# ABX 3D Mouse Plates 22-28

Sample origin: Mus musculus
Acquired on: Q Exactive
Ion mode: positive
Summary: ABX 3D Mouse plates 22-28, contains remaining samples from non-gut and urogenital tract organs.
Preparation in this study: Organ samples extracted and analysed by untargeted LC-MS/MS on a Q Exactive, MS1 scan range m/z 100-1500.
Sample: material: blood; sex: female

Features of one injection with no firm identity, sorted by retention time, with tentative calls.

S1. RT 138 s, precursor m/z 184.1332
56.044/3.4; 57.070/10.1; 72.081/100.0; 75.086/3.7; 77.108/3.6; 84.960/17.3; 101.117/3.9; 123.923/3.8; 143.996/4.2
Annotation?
Composition C10H18NO2+; not identified further. This scan alone may not settle the call. Estimated probability 0.98.
Annotated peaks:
57.070 C4H9+
72.081 C4H10N+
Candidates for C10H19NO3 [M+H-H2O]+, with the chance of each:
Val-C5:0, CCCCC(=O)NC(C(=O)O)C(C)C: 0.22
CC(C)CC(=O)NC(C(=O)O)C(C)C: 0.03
none of these: 0.75

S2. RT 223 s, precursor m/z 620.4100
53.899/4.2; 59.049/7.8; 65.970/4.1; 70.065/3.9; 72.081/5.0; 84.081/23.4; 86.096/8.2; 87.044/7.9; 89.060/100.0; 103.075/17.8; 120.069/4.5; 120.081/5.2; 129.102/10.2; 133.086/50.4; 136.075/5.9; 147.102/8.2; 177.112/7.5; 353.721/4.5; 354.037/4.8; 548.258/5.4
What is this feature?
Fragments with one fitting formula: 147.102 C7H15O3+, 133.086 C6H13O3+, 129.102 C6H13N2O+, 120.081 C8H10N+, 103.075 C5H11O2+, 89.060 C4H9O2+, 87.044 C4H7O2+, 86.096 C5H12N+, 84.081 C5H10N+, 59.049 C3H7O+. Often a marker: 133.086 (polyethylene glycol unit), 89.060 (polyethylene glycol unit), 84.081 (lysine or pipecolate immonium); isomers are possible. No formula scored well. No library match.

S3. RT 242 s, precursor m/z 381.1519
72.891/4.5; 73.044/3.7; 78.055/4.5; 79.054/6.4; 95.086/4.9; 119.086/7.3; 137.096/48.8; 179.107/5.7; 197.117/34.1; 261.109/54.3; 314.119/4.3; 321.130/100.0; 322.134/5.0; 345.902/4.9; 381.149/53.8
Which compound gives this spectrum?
Mass differences fit C2H4O2 to 321.130. Fragments with one fitting formula: 137.096 C9H13O+, 79.054 C6H7+. No formula scored well. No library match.

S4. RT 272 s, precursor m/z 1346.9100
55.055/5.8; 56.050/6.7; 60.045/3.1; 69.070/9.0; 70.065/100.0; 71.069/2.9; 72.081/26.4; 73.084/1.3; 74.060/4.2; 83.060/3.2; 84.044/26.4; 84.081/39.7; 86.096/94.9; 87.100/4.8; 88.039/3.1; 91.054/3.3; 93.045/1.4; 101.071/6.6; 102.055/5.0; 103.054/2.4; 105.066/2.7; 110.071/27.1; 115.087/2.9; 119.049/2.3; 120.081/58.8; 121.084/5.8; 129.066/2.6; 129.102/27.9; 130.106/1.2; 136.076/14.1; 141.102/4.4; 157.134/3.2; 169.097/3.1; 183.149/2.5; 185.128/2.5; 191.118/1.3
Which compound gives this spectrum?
Fragments with one fitting formula: 136.076 C8H10NO+, 129.102 C6H13N2O+, 120.081 C8H10N+, 110.071 C5H8N3+, 102.055 C4H8NO2+, 101.071 C4H9N2O+, 86.096 C5H12N+, 84.081 C5H10N+, 84.044 C4H6NO+, 72.081 C4H10N+, 70.065 C4H8N+, 69.070 C5H9+, 56.050 C3H6N+, 55.055 C4H7+. Often a marker: 120.081 (phenylalanine immonium), 110.071 (histidine immonium), 86.096 (leucine or isoleucine immonium); isomers are possible. No formula scored well. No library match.

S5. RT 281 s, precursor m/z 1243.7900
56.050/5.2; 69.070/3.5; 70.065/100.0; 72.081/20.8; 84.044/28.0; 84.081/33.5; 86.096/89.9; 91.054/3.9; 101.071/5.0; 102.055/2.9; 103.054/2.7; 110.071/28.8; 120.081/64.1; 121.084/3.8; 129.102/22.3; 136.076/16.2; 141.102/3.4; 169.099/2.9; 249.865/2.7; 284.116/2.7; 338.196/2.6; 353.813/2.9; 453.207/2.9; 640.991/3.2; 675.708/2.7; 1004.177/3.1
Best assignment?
Fragments with one fitting formula: 136.076 C8H10NO+, 129.102 C6H13N2O+, 120.081 C8H10N+, 110.071 C5H8N3+, 101.071 C4H9N2O+, 86.096 C5H12N+, 84.081 C5H10N+, 84.044 C4H6NO+, 72.081 C4H10N+, 70.065 C4H8N+, 56.050 C3H6N+. Often a marker: 136.076 (tyrosine immonium), 120.081 (phenylalanine immonium), 110.071 (histidine immonium); isomers are possible. No formula scored well. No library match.

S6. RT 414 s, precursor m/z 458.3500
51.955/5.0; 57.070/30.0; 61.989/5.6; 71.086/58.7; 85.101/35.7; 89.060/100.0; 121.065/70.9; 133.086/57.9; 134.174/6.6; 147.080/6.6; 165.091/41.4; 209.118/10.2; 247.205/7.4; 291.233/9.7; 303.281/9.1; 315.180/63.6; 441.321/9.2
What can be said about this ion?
Fragments with one fitting formula: 165.091 C10H13O2+, 133.086 C6H13O3+, 121.065 C8H9O+, 89.060 C4H9O2+, 85.101 C6H13+, 71.086 C5H11+, 57.070 C4H9+. Often a marker: 133.086 (polyethylene glycol unit), 89.060 (polyethylene glycol unit); isomers are possible. No formula scored well. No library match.

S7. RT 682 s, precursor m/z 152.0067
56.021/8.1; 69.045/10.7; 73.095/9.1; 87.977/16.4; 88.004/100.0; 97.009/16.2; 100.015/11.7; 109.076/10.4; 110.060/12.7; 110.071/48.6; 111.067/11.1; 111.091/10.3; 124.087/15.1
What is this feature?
No formula scored well. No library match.

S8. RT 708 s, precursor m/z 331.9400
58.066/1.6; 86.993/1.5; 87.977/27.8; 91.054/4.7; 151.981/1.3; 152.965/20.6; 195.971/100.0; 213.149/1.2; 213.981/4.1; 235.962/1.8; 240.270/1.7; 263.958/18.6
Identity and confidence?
Reads as inorganic or metal-containing ion. Estimated probability 0.80.
